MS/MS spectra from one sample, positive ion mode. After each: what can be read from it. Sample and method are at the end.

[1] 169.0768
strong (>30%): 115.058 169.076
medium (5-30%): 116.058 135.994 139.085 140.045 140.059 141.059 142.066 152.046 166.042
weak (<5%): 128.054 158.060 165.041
The ion is C11H9N2+. A better scan would help confirm this. Elutes at 14.9 min.

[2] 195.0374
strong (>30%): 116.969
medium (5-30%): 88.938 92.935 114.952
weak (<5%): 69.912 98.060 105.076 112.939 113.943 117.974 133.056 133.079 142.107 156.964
Likely inorganic or metal-containing ion. Elutes at 14.9 min.

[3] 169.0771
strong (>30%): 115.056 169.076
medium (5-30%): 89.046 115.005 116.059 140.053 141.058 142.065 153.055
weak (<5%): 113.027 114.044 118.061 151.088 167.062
C11H9N2+; most likely C11H8N2 as [M+H]+. No structure assigned. A better scan would help confirm this. Elutes at 15.0 min.
Peaks:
169.076: precursor
142.065: C10H8N+
115.056: C9H7+
Structure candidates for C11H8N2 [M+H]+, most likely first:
12% Carboline, c1ccc2c(c1)[nH]c1ncccc12
8% 6H-perimidine, C1=Cc2ncnc3cccc(c23)C1
6% 6H-pyrrolo[2,3-f]quinoline, c1c[nH]c2ccc3ccnc3c2c1
74% other

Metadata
Source: Pseudomonas aeruginosa
Instrument: maXis
Study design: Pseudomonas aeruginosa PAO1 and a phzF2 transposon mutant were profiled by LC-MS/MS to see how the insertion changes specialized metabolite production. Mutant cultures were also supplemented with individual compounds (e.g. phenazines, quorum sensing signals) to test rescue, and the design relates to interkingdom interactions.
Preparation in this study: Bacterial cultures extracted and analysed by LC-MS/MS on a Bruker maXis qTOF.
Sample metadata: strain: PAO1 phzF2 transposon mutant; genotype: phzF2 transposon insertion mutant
Study: Paeruginosa PAO1 - PhzF2 metabolomics
